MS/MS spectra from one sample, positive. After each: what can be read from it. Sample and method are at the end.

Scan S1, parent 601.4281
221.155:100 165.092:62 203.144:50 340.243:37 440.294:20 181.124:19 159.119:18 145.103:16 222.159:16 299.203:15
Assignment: Tentative composition C40H57O4+. RT 12.8 min.

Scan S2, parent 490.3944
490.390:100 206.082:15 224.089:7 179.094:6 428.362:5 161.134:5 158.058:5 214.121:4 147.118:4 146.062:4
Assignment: Tentative composition C30H52NO4+. A better scan would help confirm this. RT 10.9 min.

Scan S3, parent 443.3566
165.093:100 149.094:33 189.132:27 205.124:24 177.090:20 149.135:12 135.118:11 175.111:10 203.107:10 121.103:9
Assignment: Tentative composition C29H47O3+. A better scan would help confirm this. Much of the strong signal is not assigned to this ion. RT 12.2 min.

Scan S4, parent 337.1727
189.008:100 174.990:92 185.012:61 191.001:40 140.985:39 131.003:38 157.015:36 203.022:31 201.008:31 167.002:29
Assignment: Likely metal adduct ion. A better scan would help confirm this. RT 10.8 min.

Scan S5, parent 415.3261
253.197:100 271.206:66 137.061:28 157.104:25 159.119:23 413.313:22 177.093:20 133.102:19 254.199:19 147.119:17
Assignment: [M+H]+ of C27H42O3; probably diosgenin, CC1CCC2(OC1)OC1CC3C4CC=C5CC(O)CCC5(C)C4CCC3(C)C1C2C or a near isomer. RT 11.7 min.
Structure candidates for C27H42O3 [M+H]+, most likely first: diosgenin, CC1CCC2(OC1)OC1CC3C4CC=C5CC(O)CCC5(C)C4CCC3(C)C1C2C: 24%; Pseudodiosgenin, CC1=C(CCC(C)CO)OC2CC3C4CC=C5CC(O)CCC5(C)C4CCC3(C)C12: 15%; CC1CCC2(OC1)OC1CC3C4CC(O)C5CC=CCC5(C)C4CCC3(C)C1C2C: 8%; CC1CCC2(OC1)OC1CC3C4CC=C5CC(O)CCC5(C)C4CCC3C1(C)C2C: 5%; something else: 48%

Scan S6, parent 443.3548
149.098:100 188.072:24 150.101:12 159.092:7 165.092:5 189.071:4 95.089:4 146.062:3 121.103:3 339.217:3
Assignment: Tentative composition C29H47O3+. A better scan would help confirm this. Much of the strong signal is not assigned to this ion. RT 10.9 min.

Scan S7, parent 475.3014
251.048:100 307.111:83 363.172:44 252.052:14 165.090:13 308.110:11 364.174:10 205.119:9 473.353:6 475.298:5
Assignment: Ion C28H44O4P+, likely [M+H]+ of C28H43O4P; structure open. RT 9.8 min.

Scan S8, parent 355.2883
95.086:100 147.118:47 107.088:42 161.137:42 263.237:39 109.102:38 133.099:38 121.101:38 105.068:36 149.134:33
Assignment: Ion formula C21H39O4+; adduct and structure open. A better scan would help confirm this. RT 9.5 min.

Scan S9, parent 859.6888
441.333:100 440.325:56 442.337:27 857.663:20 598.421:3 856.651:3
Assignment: Tentative composition C54H92NaO6+. Likely class: Steroids and steroid derivatives. RT 11.6 min.
Structure candidates for C27H46O3 [2M+Na]+, most likely first: 7alpha,25-dihydroxycholesterol, CC(CCCC(C)(C)O)C1CCC2C3C(O)C=C4CC(O)CCC4(C)C3CCC12C: 30%; cholest-5-ene-3beta,7alpha,26-triol, CC(CO)CCCC(C)C1CCC2C3C(O)C=C4CC(O)CCC4(C)C3CCC12C: 14%; 7alpha,24-dihydroxycholesterol, CC(C)C(O)CCC(C)C1CCC2C3C(O)C=C4CC(O)CCC4(C)C3CCC12C: 7%; 24S,25-dihydroxycholesterol, CC(CCC(O)C(C)(C)O)C1CCC2C3CC=C4CC(O)CCC4(C)C3CCC12C: 4%; something else: 45%

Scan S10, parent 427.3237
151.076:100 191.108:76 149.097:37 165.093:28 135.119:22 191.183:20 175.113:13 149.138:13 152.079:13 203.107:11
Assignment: Tentative composition C28H43O3+. Likely class: Prenol lipids. A better scan would help confirm this. RT 11.7 min.
Structure candidates for C28H42O3 [M+H]+, most likely first: 13'-Hydroxy-gamma-tocotrienol, CC(=CCCC(C)=CCCC(C)=CCCC1(C)CCc2cc(O)c(C)c(C)c2O1)CO: 14%; something else: 86%

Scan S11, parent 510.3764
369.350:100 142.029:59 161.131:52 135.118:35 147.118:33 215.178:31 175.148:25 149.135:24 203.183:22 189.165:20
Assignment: Ion C29H53NO4P+, likely [M+H]+ of C29H52NO4P; structure open. Likely class: Steroids and steroid derivatives. RT 9.9 min.
Structure candidates for C29H52NO4P [M+H]+, most likely first: CC(C)CCCC(C)C1CCC2C3CC=C4CC(OP(=O)(O)OCCN)CCC4(C)C3CCC12C: 22%; CC(C)CCCC(C)C1CCC2C3CC=C4CC(NCCOP(=O)(O)O)CCC4(C)C3CCC12C (in silico): 4%; something else: 74%

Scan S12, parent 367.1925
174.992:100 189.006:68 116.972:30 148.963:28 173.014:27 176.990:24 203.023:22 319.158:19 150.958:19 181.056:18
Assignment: Reads as calcium adduct ion (CaC15H32N2O4Na+). RT 9.9 min.

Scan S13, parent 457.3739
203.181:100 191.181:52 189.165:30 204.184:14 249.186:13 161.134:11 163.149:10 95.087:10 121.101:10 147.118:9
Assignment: Tentatively Oleanolic acid, CC1(C)CCC2(C(=O)O)CCC3(C)C(=CCC4C5(C)CCC(O)C(C)(C)C5CCC43C)C2C1 or a related isomer (C30H48O3, [M+H]+). Likely class: Prenol lipids. RT 9.9 min.
Structure candidates for C30H48O3 [M+H]+, most likely first: Oleanolic acid, CC1(C)CCC2(C(=O)O)CCC3(C)C(=CCC4C5(C)CCC(O)C(C)(C)C5CCC43C)C2C1: 11%; Ursolic acid, CC1CCC2(C(=O)O)CCC3(C)C(=CCC4C5(C)CCC(O)C(C)(C)C5CCC43C)C2C1C: 11%; Katonic acid, CC1(C(=O)O)CCC2(C)CCC3(C)C(=CCC4C5(C)CCC(O)C(C)(C)C5CCC43C)C2C1: 7%; Ursolic acid (Malol), CC1CC(C(=O)O)C2CCC3(C)C(=CCC4C5(C)CCC(O)C(C)(C)C5CCC43C)C2C1C: 5%; Oleanolic Acid (Caryophyllin), CC1(C)CC(C(=O)O)C2CCC3(C)C(=CCC4C5(C)CCC(O)C(C)(C)C5CCC43C)C2C1: 5%; something else: 61%

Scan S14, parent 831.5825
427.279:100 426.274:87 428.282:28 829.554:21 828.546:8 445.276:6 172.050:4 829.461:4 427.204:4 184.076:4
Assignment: Tentative composition C50H80NaO8+. This ion alone may not settle the call. RT 9.7 min.

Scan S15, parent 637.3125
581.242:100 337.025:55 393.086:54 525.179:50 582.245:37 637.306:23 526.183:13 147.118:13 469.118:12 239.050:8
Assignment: Tentative composition C33H51O8P2+. RT 11.4 min.
Structure candidates for C33H50O8P2 [M+H]+, most likely first: CC(C)(C)c1ccc(OP2(=O)OCC3(CO2)COP(=O)(Oc2ccc(C(C)(C)C)cc2C(C)(C)C)OC3)c(C(C)(C)C)c1: 47%; something else: 53%

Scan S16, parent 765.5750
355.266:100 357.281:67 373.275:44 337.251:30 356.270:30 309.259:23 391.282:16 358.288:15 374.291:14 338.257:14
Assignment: Tentative composition C48H77O7+. RT 11.8 min.
Structure candidates for C48H76O7 [M+H]+, most likely first: CC(CCC(=O)OC1CCC2(C)C(CCC3C2CC(O)C2(C)C(C(C)CCC(=O)O)CCC32)C1)C1CCC2C3CCC4CC(O)CCC4(C)C3CC(=O)C12C: 14%; something else: 86%

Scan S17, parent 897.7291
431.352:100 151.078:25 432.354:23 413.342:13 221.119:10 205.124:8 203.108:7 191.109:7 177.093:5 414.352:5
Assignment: Tentative composition C56H97O8+. RT 9.5 min.

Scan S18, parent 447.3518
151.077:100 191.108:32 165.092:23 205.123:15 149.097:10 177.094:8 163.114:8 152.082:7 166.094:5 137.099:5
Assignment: Tentatively 13'-Carboxy-gamma-tocopherol, Cc1c(O)cc2c(c1C)OC(C)(CCCC(C)CCCC(C)CCCC(C)C(=O)O)CC2 or a related isomer (C28H46O4, [M+H]+). Likely class: Prenol lipids. RT 11.7 min.
Structure candidates for C28H46O4 [M+H]+, most likely first: 13'-Carboxy-gamma-tocopherol, Cc1c(O)cc2c(c1C)OC(C)(CCCC(C)CCCC(C)CCCC(C)C(=O)O)CC2: 51%; CC1=C(C)C(=O)C(CCC(C)CCCC(C)CCCC(C)CCCC(C)C(=O)O)=CC1=O: 11%; COc1cc(C)c2c(c1)CCC(C)(CCCC(C)CCCC(C)CCCC(C)C(=O)O)O2: 3%; something else: 35%

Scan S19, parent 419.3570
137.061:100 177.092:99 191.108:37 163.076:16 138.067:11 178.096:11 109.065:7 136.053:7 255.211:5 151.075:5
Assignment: Tentatively Cc1cc(O)cc2c1OC(C)(CCCC(C)CCCC(C)CCCC(C)CO)CC2 or a related isomer (C27H46O3, [M+H]+). Likely class: Prenol lipids. RT 11.9 min.
Structure candidates for C27H46O3 [M+H]+, most likely first: Cc1cc(O)cc2c1OC(C)(CCCC(C)CCCC(C)CCCC(C)CO)CC2: 49%; something else: 51%

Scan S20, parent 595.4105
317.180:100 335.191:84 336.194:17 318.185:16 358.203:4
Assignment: Tentative composition C36H60KO4+. This ion alone may not settle the call. Much of the strong signal is not assigned to this ion. RT 9.8 min.

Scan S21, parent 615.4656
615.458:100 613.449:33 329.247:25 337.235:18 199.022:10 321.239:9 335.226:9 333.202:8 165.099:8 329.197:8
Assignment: Tentative composition C36H64NaO6+. A better scan would help confirm this. RT 13.2 min.

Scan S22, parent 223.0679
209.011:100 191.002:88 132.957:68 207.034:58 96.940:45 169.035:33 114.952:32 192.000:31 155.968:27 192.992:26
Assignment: Reads as iron adduct ion (FeC10H17NO+). A better scan would help confirm this. RT 13.3 min.

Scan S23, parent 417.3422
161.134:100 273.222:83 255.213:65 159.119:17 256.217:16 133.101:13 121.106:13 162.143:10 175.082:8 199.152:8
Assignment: [M+H]+ of C27H44O3; probably Tigogenin, CC1CCC2(OC1)OC1CC3C4CCC5CC(O)CCC5(C)C4CCC3(C)C1C2C or a near isomer. Likely class: Prenol lipids. RT 11.4 min.
Structure candidates for C27H44O3 [M+H]+, most likely first: Tigogenin, CC1CCC2(OC1)OC1CC3C4CCC5CC(O)CCC5(C)C4CCC3(C)C1C2C: 39%; CC1CCC2(OC1)OC1CC3C4CCC5CCC(O)CC5(C)C4CCC3(C)C1C2C: 9%; Spirostan-23-ol, CC1COC2(OC3CC4C5CCC6CCCCC6(C)C5CCC4(C)C3C2C)C(O)C1: 5%; CC1CCC2(OC1)OC1CC3C4CCC5CCCCC5(C)C4CC(O)C3(C)C1C2C: 5%; something else: 42%

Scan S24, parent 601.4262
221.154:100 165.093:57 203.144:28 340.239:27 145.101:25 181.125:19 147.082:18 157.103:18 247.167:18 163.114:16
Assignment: Tentative composition C40H57O4+. RT 12.4 min.

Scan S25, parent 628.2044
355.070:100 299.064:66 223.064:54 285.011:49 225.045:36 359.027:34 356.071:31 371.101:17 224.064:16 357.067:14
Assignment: Likely siloxane background ion. RT 13.2 min.

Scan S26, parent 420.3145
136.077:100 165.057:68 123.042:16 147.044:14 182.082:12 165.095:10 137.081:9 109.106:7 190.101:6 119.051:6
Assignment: Tentatively Tyr-C16:0, CCCCCCCCCCCCCCCC(=O)NC(Cc1ccc(O)cc1)C(=O)O or a related isomer (C25H41NO4, [M+H]+). Likely class: Carboxylic acids and derivatives. RT 9.5 min.
Structure candidates for C25H41NO4 [M+H]+, most likely first: Tyr-C16:0, CCCCCCCCCCCCCCCC(=O)NC(Cc1ccc(O)cc1)C(=O)O: 42%; something else: 58%

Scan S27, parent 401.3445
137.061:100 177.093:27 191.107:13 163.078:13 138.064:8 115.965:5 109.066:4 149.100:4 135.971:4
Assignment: Ion formula C27H45O2+; adduct and structure open. Likely class: Prenol lipids. A better scan would help confirm this. RT 11.6 min.
Structure candidates for C27H44O2 [M+H]+, most likely first: CC(=CCCC1(C)CCc2cc(O)cc(C)c2O1)CCCC(C)CCCC(C)C: 28%; something else: 72%

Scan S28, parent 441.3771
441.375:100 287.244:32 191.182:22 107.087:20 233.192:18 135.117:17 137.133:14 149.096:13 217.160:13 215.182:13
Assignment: Tentative composition C30H49O2+. A better scan would help confirm this. RT 12.9 min.

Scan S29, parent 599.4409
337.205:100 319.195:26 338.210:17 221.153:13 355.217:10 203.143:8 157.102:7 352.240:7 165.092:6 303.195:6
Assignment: Tentative composition C36H64KO4+. This ion alone may not settle the call. Much of the strong signal is not assigned to this ion. RT 10.8 min.

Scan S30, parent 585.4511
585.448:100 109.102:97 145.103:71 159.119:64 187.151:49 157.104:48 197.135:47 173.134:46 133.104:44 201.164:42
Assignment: Tentative composition C37H61O5+. RT 12.3 min.

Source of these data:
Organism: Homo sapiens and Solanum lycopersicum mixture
MS platform: maXis
Serum percent: 0
Extract: 70/30 methanol/water, SPE Oasis HLB
Material: mixture of human serum (NIST SRM 1950), human fecal extracts and tomato seedling extract
Dataset: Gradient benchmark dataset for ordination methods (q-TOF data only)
